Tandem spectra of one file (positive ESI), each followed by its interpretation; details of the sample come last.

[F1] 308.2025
m/z 97.0984 I 5, m/z 125.0931 I 6, m/z 126.0982 I 6, m/z 153.0902 I 7 [C9H13O2+], m/z 189.1194 I 5, m/z 217.1437 I 17 [C11H21O4+], m/z 227.1283 I 23 [C12H19O4+], m/z 231.1321 I 5, m/z 245.1398 I 9 [C12H21O5+], m/z 273.0993 I 5, m/z 273.1678 I 100 [C14H25O5+], m/z 274.1733 I 11, m/z 291.1843 I 15
Interpretation: Best ion formula, uncertain: C14H30NO6+. RT = 4.1 min.
Ranked candidates for C14H26O6 [M+NH4]+: 9-O-(2,3-dihydroxypropyl) 1-O-ethyl nonanedioate, CCOC(=O)CCCCCCCC(=O)OCC(O)CO (in silico) 0.13; other 0.87

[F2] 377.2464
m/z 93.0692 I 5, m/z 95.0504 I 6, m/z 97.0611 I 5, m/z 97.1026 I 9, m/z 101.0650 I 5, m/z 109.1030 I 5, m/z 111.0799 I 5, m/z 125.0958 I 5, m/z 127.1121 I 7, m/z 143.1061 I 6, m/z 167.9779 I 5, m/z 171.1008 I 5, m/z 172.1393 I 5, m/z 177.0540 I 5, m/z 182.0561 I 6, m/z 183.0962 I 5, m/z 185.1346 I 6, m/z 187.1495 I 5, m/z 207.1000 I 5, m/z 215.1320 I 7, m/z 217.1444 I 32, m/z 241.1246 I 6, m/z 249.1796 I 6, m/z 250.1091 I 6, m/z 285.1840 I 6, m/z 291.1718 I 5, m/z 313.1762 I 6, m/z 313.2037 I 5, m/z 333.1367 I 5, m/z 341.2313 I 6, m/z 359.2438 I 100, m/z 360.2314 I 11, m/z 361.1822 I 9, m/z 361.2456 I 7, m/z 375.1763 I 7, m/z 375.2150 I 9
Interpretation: Fragments with one fitting formula: 109.1030 C8H13+, 97.1026 C7H13+. RT = 4.1 min

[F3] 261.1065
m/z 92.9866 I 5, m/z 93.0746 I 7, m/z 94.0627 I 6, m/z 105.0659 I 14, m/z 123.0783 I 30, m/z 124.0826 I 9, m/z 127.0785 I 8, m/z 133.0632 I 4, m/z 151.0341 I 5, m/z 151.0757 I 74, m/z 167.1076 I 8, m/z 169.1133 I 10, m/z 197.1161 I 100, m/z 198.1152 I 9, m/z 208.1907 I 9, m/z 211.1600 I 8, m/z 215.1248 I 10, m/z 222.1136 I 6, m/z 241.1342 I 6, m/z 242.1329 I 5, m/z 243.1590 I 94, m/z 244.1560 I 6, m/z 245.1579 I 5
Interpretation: Ion formula C13H18NaO4+; adduct and structure open. Another ion of the same compound would help confirm this. RT = 4.2 min

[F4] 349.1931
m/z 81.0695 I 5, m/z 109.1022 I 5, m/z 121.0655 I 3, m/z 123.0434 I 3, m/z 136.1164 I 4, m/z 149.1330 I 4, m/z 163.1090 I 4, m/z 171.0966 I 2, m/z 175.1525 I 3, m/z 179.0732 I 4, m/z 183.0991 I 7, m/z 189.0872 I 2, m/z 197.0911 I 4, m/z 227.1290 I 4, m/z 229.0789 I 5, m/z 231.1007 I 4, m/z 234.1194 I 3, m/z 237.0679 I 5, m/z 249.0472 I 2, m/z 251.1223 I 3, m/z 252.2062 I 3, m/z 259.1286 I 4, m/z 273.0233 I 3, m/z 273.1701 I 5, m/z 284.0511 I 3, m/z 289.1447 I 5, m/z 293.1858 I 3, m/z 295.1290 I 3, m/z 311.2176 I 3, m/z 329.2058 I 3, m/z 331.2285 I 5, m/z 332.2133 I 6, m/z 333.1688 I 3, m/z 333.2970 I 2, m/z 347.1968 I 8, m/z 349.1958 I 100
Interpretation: Fragments with one fitting formula: 149.1330 C11H17+, 109.1022 C8H13+. RT = 4.2 min

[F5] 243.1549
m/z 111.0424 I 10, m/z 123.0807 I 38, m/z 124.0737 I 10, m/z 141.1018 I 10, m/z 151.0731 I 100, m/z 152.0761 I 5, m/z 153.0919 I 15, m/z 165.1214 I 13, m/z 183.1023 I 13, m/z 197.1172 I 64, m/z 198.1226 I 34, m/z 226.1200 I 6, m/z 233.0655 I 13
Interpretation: No confident match or formula. RT = 4.2 min

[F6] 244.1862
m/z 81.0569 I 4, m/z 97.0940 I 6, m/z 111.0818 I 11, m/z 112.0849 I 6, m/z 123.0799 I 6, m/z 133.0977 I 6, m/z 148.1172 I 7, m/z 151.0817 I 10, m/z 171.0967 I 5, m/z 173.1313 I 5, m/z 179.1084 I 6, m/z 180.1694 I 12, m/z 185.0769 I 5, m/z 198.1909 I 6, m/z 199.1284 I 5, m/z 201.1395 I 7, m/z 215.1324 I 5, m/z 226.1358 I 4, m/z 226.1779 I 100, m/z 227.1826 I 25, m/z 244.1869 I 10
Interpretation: Ion formula C13H26NO3+; adduct and structure open. A better scan would help confirm this. RT = 4.2 min

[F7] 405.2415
m/z 97.1015 I 8 [C7H13+], m/z 125.0953 I 14 [C8H13O+], m/z 171.1009 I 16 [C9H15O3+], m/z 189.1113 I 12 [C9H17O4+], m/z 217.1427 I 67 [C11H21O4+], m/z 218.1457 I 4, m/z 227.1283 I 26 [C12H19O4+], m/z 245.1375 I 100 [C12H21O5+], m/z 246.1388 I 10, m/z 313.2032 I 4 [C17H29O5+], m/z 369.2254 I 22 [C20H33O6+], m/z 370.2319 I 11, m/z 387.2368 I 97 [C20H35O7+], m/z 388.2375 I 27, m/z 389.2425 I 5, m/z 405.2357 I 6
Interpretation: Best ion formula, uncertain: C20H37O8+. RT = 4.3 min

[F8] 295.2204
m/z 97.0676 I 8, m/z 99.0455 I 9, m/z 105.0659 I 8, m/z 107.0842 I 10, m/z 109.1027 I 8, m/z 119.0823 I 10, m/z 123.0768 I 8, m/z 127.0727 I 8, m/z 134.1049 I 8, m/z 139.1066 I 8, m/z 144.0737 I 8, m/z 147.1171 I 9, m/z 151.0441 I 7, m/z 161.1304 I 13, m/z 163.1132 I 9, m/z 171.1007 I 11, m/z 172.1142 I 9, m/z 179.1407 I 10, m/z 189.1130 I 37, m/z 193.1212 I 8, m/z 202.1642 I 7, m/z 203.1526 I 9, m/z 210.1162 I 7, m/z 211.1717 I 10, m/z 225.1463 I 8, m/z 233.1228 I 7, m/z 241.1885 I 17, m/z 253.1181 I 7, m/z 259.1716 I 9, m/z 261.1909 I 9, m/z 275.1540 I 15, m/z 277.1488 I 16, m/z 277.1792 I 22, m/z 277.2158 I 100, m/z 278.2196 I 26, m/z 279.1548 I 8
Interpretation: Fragments with one fitting formula: 109.1027 C8H13+. RT = 4.3 min

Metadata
Source: Mus musculus
Instrument: maXis
Preparation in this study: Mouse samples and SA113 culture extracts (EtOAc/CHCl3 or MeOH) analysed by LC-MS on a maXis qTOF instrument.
Sample metadata: group: G1
Dataset: Staphylococcus aureus SA113 - Mice atopic dermatitis experiments
Tags: atopic dermatitis, Staphylococcus aureus
